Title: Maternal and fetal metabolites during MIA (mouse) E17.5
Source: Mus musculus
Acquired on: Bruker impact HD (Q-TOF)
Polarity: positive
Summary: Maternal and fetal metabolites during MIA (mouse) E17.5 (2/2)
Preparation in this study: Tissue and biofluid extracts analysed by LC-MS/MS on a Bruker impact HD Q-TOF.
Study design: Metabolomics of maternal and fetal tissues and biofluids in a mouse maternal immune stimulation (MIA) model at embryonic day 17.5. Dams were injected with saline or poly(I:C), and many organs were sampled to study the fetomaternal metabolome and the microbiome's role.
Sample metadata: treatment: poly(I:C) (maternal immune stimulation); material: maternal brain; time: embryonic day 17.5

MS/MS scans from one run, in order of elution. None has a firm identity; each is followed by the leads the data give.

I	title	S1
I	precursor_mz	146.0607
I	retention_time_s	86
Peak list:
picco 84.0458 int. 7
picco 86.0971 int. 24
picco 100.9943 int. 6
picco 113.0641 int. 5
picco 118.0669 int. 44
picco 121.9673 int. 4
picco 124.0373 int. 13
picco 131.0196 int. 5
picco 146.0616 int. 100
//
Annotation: Tentative composition C9H8NO+. A better scan would help confirm this.

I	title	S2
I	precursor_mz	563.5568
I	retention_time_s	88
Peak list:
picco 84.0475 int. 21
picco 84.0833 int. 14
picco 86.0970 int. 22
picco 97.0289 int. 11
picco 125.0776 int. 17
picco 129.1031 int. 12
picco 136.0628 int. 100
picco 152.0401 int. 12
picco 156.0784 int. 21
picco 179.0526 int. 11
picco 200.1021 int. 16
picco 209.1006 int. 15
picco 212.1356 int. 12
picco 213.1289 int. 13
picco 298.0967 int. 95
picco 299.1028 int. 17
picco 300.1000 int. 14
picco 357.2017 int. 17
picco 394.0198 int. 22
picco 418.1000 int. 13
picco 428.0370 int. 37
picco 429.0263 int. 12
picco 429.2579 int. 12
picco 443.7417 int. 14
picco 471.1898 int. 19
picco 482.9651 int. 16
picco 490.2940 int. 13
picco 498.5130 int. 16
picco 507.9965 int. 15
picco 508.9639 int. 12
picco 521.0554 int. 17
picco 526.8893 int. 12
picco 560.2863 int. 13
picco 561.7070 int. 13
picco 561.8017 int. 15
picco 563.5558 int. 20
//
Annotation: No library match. No formula scored well. By mass alone: 129.1031 C6H13N2O+, 97.0289 C5H5O2+, 86.0970 C5H12N+. Commonly read as 86.0970 (leucine or isoleucine immonium), though other structures fit.

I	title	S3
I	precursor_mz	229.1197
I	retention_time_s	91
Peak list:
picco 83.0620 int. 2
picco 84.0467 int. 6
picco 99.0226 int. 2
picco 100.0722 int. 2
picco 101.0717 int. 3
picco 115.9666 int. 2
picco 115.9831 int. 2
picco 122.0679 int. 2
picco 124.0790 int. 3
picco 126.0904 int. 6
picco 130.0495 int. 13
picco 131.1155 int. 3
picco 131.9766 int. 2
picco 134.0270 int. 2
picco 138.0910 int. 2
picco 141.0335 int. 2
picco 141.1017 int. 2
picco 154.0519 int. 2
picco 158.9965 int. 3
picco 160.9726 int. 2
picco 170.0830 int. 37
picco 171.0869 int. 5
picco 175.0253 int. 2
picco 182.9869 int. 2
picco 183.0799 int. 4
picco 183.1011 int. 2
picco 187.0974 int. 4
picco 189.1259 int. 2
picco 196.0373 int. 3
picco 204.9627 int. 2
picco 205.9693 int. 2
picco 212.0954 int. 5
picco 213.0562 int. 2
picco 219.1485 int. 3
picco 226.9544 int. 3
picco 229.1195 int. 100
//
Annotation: The ion is C10H17N2O4+. A better scan would help confirm this.

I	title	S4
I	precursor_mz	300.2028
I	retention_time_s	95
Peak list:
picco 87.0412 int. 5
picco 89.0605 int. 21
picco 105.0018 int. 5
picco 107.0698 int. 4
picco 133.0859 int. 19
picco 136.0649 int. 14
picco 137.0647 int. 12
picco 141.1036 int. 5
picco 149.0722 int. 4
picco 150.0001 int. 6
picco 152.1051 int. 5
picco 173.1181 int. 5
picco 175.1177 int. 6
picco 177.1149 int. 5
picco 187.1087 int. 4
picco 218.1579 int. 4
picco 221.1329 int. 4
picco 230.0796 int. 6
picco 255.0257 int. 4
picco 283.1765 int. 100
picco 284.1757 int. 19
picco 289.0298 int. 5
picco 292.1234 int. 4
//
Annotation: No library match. No formula scored well. Losses from the precursor: NH3 to 283.1765. By mass alone: 89.0605 C4H9O2+. Commonly read as 89.0605 (polyethylene glycol unit), though other structures fit.

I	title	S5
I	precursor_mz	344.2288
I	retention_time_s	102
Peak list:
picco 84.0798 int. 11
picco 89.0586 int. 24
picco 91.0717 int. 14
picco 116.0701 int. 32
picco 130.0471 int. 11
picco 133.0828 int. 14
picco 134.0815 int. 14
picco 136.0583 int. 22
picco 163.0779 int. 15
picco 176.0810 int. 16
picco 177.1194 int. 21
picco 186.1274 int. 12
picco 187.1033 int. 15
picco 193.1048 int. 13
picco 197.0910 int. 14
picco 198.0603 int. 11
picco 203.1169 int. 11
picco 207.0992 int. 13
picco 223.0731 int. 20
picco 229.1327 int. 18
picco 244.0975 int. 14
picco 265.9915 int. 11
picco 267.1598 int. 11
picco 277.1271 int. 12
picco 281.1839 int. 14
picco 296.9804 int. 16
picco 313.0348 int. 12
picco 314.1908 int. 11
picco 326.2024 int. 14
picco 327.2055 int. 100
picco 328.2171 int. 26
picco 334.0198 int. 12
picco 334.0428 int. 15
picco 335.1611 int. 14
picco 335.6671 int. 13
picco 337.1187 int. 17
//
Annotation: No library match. No formula scored well. By mass alone: 134.0815 C5H12NO3+, 116.0701 C5H10NO2+.

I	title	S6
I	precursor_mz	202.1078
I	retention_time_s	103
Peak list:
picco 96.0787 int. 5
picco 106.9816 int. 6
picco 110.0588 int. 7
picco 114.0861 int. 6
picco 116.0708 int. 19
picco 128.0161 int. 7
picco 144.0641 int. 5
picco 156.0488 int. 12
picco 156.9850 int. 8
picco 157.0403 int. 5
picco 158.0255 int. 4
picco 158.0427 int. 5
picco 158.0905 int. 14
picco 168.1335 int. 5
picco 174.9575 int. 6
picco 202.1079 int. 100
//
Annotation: The ion is C9H16NO4+. A better scan would help confirm this.

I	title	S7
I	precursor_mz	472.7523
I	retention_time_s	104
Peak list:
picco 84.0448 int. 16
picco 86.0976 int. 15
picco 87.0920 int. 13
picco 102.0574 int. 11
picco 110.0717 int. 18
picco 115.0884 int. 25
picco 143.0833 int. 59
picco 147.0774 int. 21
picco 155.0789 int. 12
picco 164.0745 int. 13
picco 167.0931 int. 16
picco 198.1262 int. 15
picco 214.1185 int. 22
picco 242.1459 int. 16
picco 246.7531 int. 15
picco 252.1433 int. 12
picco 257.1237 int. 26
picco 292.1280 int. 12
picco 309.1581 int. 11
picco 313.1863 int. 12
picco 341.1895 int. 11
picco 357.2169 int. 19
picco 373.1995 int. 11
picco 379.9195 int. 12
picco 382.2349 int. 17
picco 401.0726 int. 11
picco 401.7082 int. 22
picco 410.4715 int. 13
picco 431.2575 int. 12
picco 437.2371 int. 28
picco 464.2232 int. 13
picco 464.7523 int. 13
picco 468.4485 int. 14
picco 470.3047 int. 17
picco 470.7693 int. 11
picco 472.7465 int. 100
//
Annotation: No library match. No formula scored well. By mass alone: 87.0920 C4H11N2+, 86.0976 C5H12N+, 84.0448 C4H6NO+. Commonly read as 86.0976 (leucine or isoleucine immonium), 84.0448 (glutamate or glutamine fragment), though other structures fit.

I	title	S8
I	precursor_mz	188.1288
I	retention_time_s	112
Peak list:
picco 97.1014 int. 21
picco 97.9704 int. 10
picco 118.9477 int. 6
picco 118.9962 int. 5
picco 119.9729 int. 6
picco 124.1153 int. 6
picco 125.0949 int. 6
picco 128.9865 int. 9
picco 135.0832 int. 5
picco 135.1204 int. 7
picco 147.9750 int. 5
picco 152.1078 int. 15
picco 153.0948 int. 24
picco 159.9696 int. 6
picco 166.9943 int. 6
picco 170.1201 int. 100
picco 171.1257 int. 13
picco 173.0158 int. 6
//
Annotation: The ion is C9H18NO3+. A better scan would help confirm this.

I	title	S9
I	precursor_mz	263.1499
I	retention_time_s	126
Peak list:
picco 113.0598 int. 100 (C6H9O2+ (loss of C6H14O4))
picco 114.0635 int. 8
picco 123.0475 int. 5
picco 157.0999 int. 6
picco 199.1339 int. 5 (C11H19O3+ (loss of CH2O2 + H2O))
//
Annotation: Tentative composition C12H23O6+. Estimated probability 0.55.

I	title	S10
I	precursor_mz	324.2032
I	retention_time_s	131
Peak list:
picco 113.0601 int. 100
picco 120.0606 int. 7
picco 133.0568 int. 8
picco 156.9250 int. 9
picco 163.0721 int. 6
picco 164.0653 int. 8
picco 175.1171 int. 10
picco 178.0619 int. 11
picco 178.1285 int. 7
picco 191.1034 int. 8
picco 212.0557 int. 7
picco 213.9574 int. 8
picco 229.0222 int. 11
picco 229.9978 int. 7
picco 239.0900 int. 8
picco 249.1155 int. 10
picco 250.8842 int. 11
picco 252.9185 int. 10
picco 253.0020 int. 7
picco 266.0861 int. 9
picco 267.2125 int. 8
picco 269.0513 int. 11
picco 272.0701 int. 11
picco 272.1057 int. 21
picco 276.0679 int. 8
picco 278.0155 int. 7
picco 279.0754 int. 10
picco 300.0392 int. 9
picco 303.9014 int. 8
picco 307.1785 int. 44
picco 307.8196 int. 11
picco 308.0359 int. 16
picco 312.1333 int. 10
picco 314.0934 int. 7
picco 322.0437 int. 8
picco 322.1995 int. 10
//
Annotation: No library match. No formula scored well.

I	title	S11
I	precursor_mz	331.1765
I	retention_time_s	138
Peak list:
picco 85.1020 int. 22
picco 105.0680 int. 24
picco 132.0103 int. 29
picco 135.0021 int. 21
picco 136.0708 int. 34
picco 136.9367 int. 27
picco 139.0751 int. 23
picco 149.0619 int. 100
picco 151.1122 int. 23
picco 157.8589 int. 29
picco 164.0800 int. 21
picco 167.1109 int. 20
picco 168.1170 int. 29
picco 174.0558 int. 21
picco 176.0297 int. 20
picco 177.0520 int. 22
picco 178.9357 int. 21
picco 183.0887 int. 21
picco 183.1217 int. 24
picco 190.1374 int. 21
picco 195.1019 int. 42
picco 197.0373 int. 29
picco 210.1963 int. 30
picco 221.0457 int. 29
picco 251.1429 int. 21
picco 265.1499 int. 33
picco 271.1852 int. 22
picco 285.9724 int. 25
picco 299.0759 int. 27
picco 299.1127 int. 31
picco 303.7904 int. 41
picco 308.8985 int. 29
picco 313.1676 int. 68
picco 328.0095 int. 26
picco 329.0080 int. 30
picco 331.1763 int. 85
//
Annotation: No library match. No formula scored well. Losses from the precursor: C6H12O6 to 151.1122. By mass alone: 85.1020 C6H13+.

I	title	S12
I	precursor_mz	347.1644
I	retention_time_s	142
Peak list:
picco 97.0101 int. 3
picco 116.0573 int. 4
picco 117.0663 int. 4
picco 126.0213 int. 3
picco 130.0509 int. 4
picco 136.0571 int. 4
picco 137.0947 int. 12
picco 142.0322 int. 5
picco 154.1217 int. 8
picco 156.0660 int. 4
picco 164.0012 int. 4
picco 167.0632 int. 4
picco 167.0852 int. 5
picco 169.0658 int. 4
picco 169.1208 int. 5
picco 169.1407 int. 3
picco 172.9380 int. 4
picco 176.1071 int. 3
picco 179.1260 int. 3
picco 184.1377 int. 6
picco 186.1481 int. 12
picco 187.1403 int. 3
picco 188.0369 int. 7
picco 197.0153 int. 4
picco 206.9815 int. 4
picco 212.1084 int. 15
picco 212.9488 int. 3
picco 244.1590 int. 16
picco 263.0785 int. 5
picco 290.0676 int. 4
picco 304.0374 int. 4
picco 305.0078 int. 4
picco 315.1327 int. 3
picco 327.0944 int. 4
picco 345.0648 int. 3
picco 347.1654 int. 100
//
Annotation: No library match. No formula scored well. By mass alone: 130.0509 C5H8NO3+.

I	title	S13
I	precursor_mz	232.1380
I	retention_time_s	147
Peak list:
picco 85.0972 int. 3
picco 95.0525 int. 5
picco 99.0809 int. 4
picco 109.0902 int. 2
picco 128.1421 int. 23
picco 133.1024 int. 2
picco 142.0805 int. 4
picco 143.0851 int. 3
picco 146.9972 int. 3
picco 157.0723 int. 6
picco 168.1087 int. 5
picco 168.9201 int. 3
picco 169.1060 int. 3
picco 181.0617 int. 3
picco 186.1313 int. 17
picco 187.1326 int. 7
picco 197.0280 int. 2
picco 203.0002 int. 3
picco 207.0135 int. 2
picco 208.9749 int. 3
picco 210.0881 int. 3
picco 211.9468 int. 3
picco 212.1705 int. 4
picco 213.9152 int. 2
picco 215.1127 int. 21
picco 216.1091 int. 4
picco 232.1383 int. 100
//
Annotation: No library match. No formula scored well. Losses from the precursor: NH3 to 215.1127. By mass alone: 99.0809 C6H11O+.

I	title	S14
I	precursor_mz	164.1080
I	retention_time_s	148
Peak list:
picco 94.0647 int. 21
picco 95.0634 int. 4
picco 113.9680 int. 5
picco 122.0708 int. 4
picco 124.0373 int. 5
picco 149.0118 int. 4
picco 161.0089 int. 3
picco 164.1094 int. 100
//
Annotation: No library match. Ranked ion formulas (unconfirmed): C10H14NO+ (27% of fragment height). By mass alone: 94.0647 C6H8N+.

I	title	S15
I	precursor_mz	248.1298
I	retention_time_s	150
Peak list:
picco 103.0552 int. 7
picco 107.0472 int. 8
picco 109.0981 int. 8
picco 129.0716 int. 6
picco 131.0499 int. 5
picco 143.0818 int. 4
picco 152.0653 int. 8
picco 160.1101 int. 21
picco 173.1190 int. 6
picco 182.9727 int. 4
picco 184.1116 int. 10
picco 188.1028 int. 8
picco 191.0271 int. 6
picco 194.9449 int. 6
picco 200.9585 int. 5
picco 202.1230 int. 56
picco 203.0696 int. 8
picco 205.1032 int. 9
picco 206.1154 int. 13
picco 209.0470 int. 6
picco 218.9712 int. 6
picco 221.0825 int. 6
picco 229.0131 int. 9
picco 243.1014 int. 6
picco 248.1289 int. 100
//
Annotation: The ion is C14H18NO3+. A better scan would help confirm this.
